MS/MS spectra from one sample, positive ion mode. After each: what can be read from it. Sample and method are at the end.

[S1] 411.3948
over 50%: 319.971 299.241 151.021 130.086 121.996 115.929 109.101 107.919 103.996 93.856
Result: Tentative composition C25H51N2O2+. This scan alone may not settle the call. tR 23.7 min.

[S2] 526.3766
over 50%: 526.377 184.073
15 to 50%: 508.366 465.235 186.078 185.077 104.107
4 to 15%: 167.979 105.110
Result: Composition C26H55NO7P+; not identified further. Likely class: Glycerophospholipids. What was isolated is the M+2 isotope of that ion. Confidence 0.93. tR 23.8 min.

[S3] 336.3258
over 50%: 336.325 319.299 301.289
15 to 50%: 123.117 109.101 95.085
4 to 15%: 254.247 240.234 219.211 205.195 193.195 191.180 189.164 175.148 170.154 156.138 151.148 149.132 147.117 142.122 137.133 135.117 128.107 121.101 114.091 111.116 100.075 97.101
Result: Composition C22H42NO+; not identified further. Confidence 0.99. tR 23.8 min.
Peaks:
95.085 C7H11+
97.101 C7H13+
100.075 C5H10NO+
109.101 C8H13+
111.116 C8H15+
114.091 C6H12NO+
121.101 C9H13+
123.117 C9H15+
128.107 C7H14NO+
135.117 C10H15+
137.133 C10H17+ (C12H25NO lost)
142.122 C8H16NO+ (C14H26 lost)
147.117 C11H15+ (C11H27NO lost)
149.132 C11H17+ (C11H25NO lost)
151.148 C11H19+ (C11H23NO lost)
156.138 C9H18NO+ (C13H24 lost)
170.154 C10H20NO+ (C12H22 lost)
175.148 C13H19+ (C9H23NO lost)
193.195 C14H25+ (C8H17NO lost)
205.195 C15H25+ (C7H17NO lost)
219.211 C16H27+ (C6H15NO lost)
254.247 C16H32NO+ (C6H10 lost)
301.289 C22H37+ (H2O + NH3 lost)
319.299 C22H39O+ (NH3 lost)
336.325 C22H42NO+ precursor

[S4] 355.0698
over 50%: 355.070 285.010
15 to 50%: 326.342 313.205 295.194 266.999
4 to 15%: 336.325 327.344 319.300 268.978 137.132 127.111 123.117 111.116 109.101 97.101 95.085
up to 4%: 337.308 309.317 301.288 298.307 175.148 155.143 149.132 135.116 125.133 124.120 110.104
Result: Reads as siloxane background ion. Confidence 0.95. tR 24.0 min.

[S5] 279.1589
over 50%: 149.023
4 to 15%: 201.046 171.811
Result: Likely formula C16H22O4 ([M+H]+, ion C16H23O4+). Confidence 0.77. tR 24.1 min.
Peaks:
149.023 C8H5O3+ (C8H18O lost)
Structure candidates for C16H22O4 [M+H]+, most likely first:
0.27 Dibutyl phthalate, CCCCOC(=O)c1ccccc1C(=O)OCCCC
0.08 Diisobutyl phthalate, CC(C)COC(=O)c1ccccc1C(=O)OCC(C)C
0.07 Octyl hydrogen phthalate, CCCCCCCCOC(=O)c1ccccc1C(=O)O
0.58 something else

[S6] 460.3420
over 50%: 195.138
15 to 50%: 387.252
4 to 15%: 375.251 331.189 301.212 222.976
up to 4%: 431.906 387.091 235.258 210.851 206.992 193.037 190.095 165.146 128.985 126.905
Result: Tentative composition C28H46NO4+. This scan alone may not settle the call. Confidence 0.85. tR 24.4 min.
Peaks:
195.138 C12H19O2+
331.189 C20H27O4+ (C8H19N lost)
387.252 C24H35O4+ (C4H11N lost)
Structure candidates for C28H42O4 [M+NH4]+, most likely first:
0.15 CC(C)(C)c1cc(OOc2cc(C(C)(C)C)c(O)c(C(C)(C)C)c2)cc(C(C)(C)C)c1O
0.85 something else

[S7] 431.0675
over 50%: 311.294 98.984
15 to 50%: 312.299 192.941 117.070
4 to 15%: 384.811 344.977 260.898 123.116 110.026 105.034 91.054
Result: Low-mass fragments fit 123.116 C9H15+, 117.070 C9H9+, 91.054 C7H7+. tR 24.4 min.

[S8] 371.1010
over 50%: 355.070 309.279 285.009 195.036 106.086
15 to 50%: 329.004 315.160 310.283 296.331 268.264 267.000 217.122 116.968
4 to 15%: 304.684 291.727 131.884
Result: Reads as siloxane background ion. This scan alone may not settle the call. Confidence 0.93. tR 25.0 min.

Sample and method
Source: Homo sapiens
MS platform: LTQ Orbitrap Velos
Preparation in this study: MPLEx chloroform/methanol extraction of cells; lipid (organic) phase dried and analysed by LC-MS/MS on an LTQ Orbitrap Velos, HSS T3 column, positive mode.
Study design: Primary human lung fibroblasts were infected with recombinant MERS coronavirus (icMERS-CoV) or mock-infected, and cells were collected over a 0 to 48 h time course for lipidomics. The design compares infected with time-matched mock cells, with five replicates per condition.
Treatment: icMERS-CoV infection
Time: 12 h
Method: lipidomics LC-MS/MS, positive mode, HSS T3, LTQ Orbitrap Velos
Material: primary lung fibroblasts
Data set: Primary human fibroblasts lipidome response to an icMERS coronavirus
